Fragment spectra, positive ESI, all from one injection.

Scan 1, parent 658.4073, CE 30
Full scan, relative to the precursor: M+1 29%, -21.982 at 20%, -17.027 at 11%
> 599.3281	2
> 334.2836	2
> 184.0731	100 "C5H15NO4P+"
> 133.0858	6
> 115.0728	2
> 89.0595	5
> 86.0959	2
Annotation?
Tentatively the lipid PS O-28:4 (C34H60NO9P, [M+H]+). It comes off at 191 s.

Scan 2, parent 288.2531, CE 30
> 158.9306	16
> 131.9359	15
> 111.0809	18 "C7H11O+"
> 106.0857	100 "C4H12NO2+"
> 88.0755	39 "C4H10NO+"
What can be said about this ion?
Ion C16H34NO3+, likely [M+H]+ of C16H33NO3; structure open. The spectrum may be mixed. It comes off at 192 s.
Chance of each structure for C16H33NO3 [M+H]+: Lauryl diethanolamide, CCCCCCCCCCCC(=O)N(CCO)CCO: 32%; none of these: 68%

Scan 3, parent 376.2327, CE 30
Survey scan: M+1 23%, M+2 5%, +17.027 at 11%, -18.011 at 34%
> 193.8332	49
> 123.0803	75 "C8H11O+"
> 113.0145	50
> 99.0438	68 "C5H7O2+"
> 97.0644	66 "C6H9O+"
> 93.8937	47
> 88.1120	100 "C5H14N+"
What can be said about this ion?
Tentative composition C18H34NO7+. This scan alone may not settle the call. It comes off at 190 s.

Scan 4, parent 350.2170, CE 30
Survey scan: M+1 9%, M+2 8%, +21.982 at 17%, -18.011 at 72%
> 198.0738	79
> 147.1183	100
> 115.0754	83 "C6H11O2+"
> 107.9156	74
> 73.9523	74
> 71.0854	92 "C5H11+"
Identity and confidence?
Tentative composition C16H32NO7+. This scan alone may not settle the call. It comes off at 190 s.

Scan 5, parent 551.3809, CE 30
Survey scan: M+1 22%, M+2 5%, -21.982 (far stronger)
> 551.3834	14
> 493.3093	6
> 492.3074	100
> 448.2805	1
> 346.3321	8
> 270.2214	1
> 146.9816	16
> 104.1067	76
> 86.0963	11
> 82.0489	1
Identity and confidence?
Mass differences fit C3H9N to 492.3074. Fragments with one fitting formula: 104.1067 C5H14NO+, 86.0963 C5H12N+. Commonly read as 104.1067 (choline), though other structures fit. No confident formula. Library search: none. It comes off at 192 s.

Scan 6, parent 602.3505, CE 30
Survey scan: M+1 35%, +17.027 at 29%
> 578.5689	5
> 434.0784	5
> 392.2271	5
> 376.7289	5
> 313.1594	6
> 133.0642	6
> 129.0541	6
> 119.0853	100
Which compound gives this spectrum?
Fragments with one fitting formula: 133.0642 C9H9O+, 129.0541 C6H9O3+, 119.0853 C9H11+. No confident formula. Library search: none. It comes off at 188 s.

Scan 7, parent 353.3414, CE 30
> 157.8336	67
> 111.1162	55 "C8H15+"
> 109.1006	100 "C8H13+"
> 95.0859	71 "C7H11+"
> 93.1197	50
Annotation?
Tentative composition C23H45O2+. The spectrum may be mixed. It comes off at 188 s.

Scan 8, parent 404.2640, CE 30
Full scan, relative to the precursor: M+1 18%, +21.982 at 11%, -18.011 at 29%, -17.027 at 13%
> 340.3966	52
> 115.0752	65 "C6H11O2+"
> 97.0650	51 "C6H9O+"
> 88.1117	100 "C5H14N+"
Annotation?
Tentative composition C20H38NO7+. This scan alone may not settle the call. It comes off at 190 s.

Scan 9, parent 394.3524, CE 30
> 195.1233	100
> 133.0856	62
> 123.1174	38 "C9H15+"
> 89.0597	95
> 71.0851	31 "C5H11+"
Annotation?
Ion C21H48NO5+, likely [M+NH4]+ of C21H44O5; structure open. The spectrum may be mixed. It comes off at 189 s.
Chance of each structure for C21H44O5 [M+NH4]+: 2-[2-[2-(2-tridecoxyethoxy)ethoxy]ethoxy]ethanol, CCCCCCCCCCCCCOCCOCCOCCOCCO: 26%; none of these: 74%

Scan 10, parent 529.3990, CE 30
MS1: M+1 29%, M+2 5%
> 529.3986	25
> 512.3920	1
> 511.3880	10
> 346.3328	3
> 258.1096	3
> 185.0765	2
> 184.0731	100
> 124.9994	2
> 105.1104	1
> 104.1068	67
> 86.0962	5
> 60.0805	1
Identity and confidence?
Formula candidates: C32H53N2O4+ (80% of fragment height). The first would be C32H52N2O4 as [M+H]+. Under C32H53N2O4+: assigned ions: 511.3880 C32H51N2O3+, 104.1068 C5H14NO+, 86.0962 C5H12N+. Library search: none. It comes off at 191 s.

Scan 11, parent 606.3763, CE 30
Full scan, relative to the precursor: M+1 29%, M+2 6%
> 606.3768	6 "C30H57NO9P+ precursor"
> 258.9211	1
> 256.2563	1
> 184.0731	100 "C5H15NO4P+"
> 86.0963	3
What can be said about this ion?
Probably PS 24:0, C30H58NO10P, as [M+H-H2O]+. It comes off at 192 s.

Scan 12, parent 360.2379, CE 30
> 255.9835	60
> 242.1249	54
> 174.0904	74 "C11H12NO+"
> 114.1493	51
> 88.1123	100 "C5H14N+"
Identity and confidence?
Tentative composition C18H34NO6+. The spectrum may be mixed. It comes off at 190 s.

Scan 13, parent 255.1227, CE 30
> 195.1385	94
> 122.0406	91
> 97.0646	100 "C6H9O+"
> 67.0527	89
Identity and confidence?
The ion is C13H19O5+. This scan alone may not settle the call. The spectrum may be mixed. It comes off at 191 s.

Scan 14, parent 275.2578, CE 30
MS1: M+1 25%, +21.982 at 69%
> 200.9867	44
> 176.1222	43
> 171.1010	59
> 127.0156	38
> 124.8909	43
> 85.1012	79 "C6H13+"
> 71.0855	100 "C5H11+"
> 57.0699	78 "C4H9+"
What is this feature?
The ion is C16H35O3+. This scan alone may not settle the call. It comes off at 189 s.

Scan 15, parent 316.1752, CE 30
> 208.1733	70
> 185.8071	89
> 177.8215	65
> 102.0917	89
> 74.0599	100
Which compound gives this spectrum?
Tentative composition C15H26NO6+. This scan alone may not settle the call. The spectrum may be mixed. It comes off at 190 s.

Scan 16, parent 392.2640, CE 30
> 226.9946	27
> 150.0271	25
> 149.0235	100 "C8H5O3+"
> 113.0599	50 "C6H9O2+"
> 101.0596	33 "C5H9O2+"
> 99.0440	39 "C5H7O2+"
> 97.0645	36 "C6H9O+"
> 88.1118	52 "C5H14N+"
Which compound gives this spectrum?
Tentative composition C19H38NO7+. The spectrum may be mixed. It comes off at 189 s.

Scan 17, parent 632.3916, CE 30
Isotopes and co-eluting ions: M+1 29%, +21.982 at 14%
> 632.3927	5 "C32H59NO9P+ precursor"
> 304.2672	2
> 184.0731	100 "C5H15NO4P+"
> 86.0962	3
Identity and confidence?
Probably PS 26:1, C32H60NO10P, as [M+H-H2O]+. It comes off at 189 s.

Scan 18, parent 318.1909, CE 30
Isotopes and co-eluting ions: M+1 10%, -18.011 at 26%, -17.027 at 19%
> 115.0751	40 "C6H11O2+"
> 113.0600	39 "C6H9O2+"
> 101.0596	49 "C5H9O2+"
> 99.0440	100 "C5H7O2+"
> 97.0644	58 "C6H9O+"
> 70.0673	28
Annotation?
Ion C15H28NO6+, likely [M+NH4]+ of C15H24O6; structure open. It comes off at 191 s.

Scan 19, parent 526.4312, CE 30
> 434.4597	11
> 327.2015	18 "C14H31O8+"
> 326.8307	9
> 273.3346	12
> 202.1077	22 "C9H16NO4+"
> 184.0745	16
> 177.1122	30
> 133.0856	100
> 123.1169	29 "C9H15+"
> 104.1069	11
> 102.0913	16
> 89.0593	72
> 88.1121	10
> 85.1009	17 "C6H13+"
> 84.0803	14
> 71.0857	21 "C5H11+"
> 59.0603	12
> 57.0697	20 "C4H9+"
Best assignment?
Tentative composition C27H60NO8+. The spectrum may be mixed. It comes off at 192 s.

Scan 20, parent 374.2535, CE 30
> 279.9949	48
> 230.2921	53
> 88.1117	80 "C5H14N+"
> 84.0851	53
> 74.0963	100 "C4H12N+"
Identity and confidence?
Tentative composition C19H36NO6+. The spectrum may be mixed. It comes off at 191 s.

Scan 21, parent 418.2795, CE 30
> 178.1629	64
> 123.0804	97 "C8H11O+"
> 97.0645	84 "C6H9O+"
> 88.1121	100 "C5H14N+"
> 74.0964	71 "C4H12N+"
What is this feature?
Tentative composition C21H40NO7+. This scan alone may not settle the call. The spectrum may be mixed. It comes off at 189 s.

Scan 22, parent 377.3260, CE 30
> 115.1073	60
> 115.0752	97 "C6H11O2+"
> 113.0596	81 "C6H9O2+"
> 99.0438	90 "C5H7O2+"
> 97.0645	74 "C6H9O+"
> 89.0595	85
> 85.1007	81 "C6H13+"
> 85.0648	68 "C5H9O+"
> 74.9060	55
> 71.0854	90 "C5H11+"
> 66.9860	64
> 59.0604	75
> 59.0492	100 "C3H7O+"
Identity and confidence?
Tentative composition C21H45O5+. The spectrum may be mixed. It comes off at 191 s.
Chance of each structure for C21H44O5 [M+H]+: 2-[2-[2-(2-tridecoxyethoxy)ethoxy]ethoxy]ethanol, CCCCCCCCCCCCCOCCOCCOCCOCCO: 30%; 1-dodecoxy-6-(3-hydroxypropoxy)hexane-2,4-diol, CCCCCCCCCCCCOCC(O)CC(O)CCOCCCO: 3%; none of these: 67%

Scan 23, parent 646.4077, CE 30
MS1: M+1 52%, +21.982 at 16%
> 646.4069	8 "C33H61NO9P+ precursor"
> 184.0730	100 "C5H15NO4P+"
> 162.8165	2
> 117.1075	2
> 104.1071	3
> 86.0965	3
> 74.0940	2
Which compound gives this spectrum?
Tentative composition C33H61NO9P+. It comes off at 192 s.

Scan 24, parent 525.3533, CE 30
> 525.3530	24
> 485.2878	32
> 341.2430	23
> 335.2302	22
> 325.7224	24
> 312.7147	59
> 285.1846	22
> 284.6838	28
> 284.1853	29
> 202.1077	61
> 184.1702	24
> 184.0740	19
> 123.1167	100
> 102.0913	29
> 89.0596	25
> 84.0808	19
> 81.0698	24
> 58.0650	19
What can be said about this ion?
Fragments with one fitting formula: 123.1167 C9H15+, 102.0913 C5H12NO+, 89.0596 C4H9O2+, 84.0808 C5H10N+, 81.0698 C6H9+, 58.0650 C3H8N+. Commonly read as 89.0596 (polyethylene glycol unit), 84.0808 (lysine or pipecolate immonium), though other structures fit. No confident formula. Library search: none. The spectrum may be mixed. It comes off at 189 s.

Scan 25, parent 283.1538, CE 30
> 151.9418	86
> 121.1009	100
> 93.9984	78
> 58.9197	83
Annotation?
Tentative composition C15H23O5+. Much of the strong signal is not assigned to this ion. The spectrum may be mixed. It comes off at 189 s.

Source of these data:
Source: Caenorhabditis elegans
Instrument: Thermo Orbitrap ID-X Tribrid
Material: whole worms (day 1 adults)
Genotype: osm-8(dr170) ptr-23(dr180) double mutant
Medium: NGM plates with OP50, 51 mM NaCl
Time: day 1 adult
Method: positive mode lipidomics, C18
Run details: sample source: C.Elegans tissue
Data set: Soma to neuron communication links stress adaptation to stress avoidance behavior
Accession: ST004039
